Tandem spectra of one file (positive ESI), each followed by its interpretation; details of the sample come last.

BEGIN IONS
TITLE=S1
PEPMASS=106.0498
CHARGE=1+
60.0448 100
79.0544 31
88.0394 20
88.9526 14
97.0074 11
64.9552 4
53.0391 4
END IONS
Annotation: [M+H]+ of C3H7NO3, probably SERINE, NC(CO)C(=O)O. A better scan would help confirm this. Eluted at 0.9 min.
Structure candidates for C3H7NO3 [M+H]+, most likely first: SERINE, NC(CO)C(=O)O: 79%; not listed: 21%
Fragment ions: m/z 60.0448 C2H6NO+ loss of CH2O2; m/z 88.0394 C3H6NO2+ loss of H2O

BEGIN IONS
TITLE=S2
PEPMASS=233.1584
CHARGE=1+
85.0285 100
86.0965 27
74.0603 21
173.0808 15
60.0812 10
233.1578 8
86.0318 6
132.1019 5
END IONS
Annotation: Ion formula C11H22NO4+; adduct and structure open. What was isolated is the M+1 isotope of that ion. Eluted at 1.0 min.

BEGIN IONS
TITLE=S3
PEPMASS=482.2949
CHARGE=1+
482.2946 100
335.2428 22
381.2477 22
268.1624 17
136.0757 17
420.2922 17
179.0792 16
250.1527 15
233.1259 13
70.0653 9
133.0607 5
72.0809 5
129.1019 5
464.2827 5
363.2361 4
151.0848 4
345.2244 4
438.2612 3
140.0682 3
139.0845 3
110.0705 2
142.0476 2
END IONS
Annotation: Ion C21H41N5NaO6+, likely [M+Na]+ of C21H41N5O6; structure open. This ion alone may not settle the call. Eluted at 1.0 min.
Fragment ions: m/z 70.0653 C4H8N+; m/z 72.0809 C4H10N+; m/z 129.1019 C6H13N2O+; m/z 133.0607 C4H9N2O3+; m/z 136.0757 C8H10NO+; m/z 139.0845 C5H12N2NaO+; m/z 140.0682 C5H11NNaO2+; m/z 142.0476 C4H9NNaO3+; m/z 151.0848 C6H12N2NaO+; m/z 179.0792 C7H12N2NaO2+; m/z 233.1259 C11H18N2NaO2+; m/z 250.1527 C11H21N3NaO2+; m/z 345.2244 C16H34NaO6+; m/z 363.2361 C17H32N4NaO3+; m/z 381.2477 C17H34N4NaO4+; m/z 464.2827 C21H39N5NaO5+ loss of H2O; m/z 482.2946 C21H41N5NaO6+ precursor

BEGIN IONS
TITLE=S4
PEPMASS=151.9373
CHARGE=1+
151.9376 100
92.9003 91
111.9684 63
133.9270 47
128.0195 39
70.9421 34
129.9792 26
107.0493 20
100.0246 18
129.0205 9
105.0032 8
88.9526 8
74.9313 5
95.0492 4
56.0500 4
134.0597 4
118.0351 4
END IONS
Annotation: Likely inorganic or metal-containing ion. A better scan would help confirm this. Eluted at 1.0 min.

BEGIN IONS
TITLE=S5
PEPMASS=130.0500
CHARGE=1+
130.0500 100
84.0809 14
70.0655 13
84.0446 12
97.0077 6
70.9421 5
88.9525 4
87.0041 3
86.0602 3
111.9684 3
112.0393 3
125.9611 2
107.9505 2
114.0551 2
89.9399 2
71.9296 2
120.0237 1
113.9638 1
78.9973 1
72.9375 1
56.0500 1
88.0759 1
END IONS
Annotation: Ion formula C5H8NO3+; adduct and structure open. Eluted at 1.2 min.

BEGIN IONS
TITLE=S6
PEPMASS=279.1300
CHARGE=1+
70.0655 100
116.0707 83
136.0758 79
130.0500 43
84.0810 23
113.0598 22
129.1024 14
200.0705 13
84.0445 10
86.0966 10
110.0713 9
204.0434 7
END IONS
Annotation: Tentative formulas, best first: C9H19N4O6+ 0.50. If right, neutral C9H18N4O6, [M+H]+. If C9H19N4O6+: fragments: 136.0758 C8H10NO+, 130.0500 C5H8NO3+, 129.1024 C6H13N2O+, 116.0707 C5H10NO2+, 113.0598 C6H9O2+, 110.0713 C5H8N3+, 86.0966 C5H12N+, 84.0810 C5H10N+, 84.0445 C4H6NO+, 70.0655 C4H8N+. Eluted at 1.2 min.

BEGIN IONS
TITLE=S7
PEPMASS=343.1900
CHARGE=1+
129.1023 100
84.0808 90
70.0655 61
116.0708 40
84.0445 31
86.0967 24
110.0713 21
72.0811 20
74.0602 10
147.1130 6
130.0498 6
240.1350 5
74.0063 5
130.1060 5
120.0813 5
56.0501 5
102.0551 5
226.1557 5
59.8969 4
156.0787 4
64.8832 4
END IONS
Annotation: Fragments with one fitting formula: 147.1130 C6H15N2O2+, 130.0498 C5H8NO3+, 129.1023 C6H13N2O+, 116.0708 C5H10NO2+, 110.0713 C5H8N3+, 86.0967 C5H12N+, 84.0808 C5H10N+, 84.0445 C4H6NO+, 74.0602 C3H8NO+, 72.0811 C4H10N+, 70.0655 C4H8N+. Possible markers: 110.0713 (histidine immonium), 86.0967 (leucine or isoleucine immonium), 84.0808 (lysine or pipecolate immonium). Eluted at 1.3 min.

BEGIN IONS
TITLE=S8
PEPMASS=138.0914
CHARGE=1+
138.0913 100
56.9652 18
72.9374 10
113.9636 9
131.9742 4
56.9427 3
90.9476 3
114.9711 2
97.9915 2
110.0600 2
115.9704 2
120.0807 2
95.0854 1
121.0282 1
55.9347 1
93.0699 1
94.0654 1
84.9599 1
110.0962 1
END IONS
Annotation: Ion formula C8H12NO+; adduct and structure open. Eluted at 1.3 min.

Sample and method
Species: Escherichia coli
MS platform: Q Exactive
Preparation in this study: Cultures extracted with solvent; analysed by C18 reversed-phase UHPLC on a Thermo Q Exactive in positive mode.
Method: C18 RP-UHPLC positive, Q Exactive
Title: cheese cultures - Jan 2018
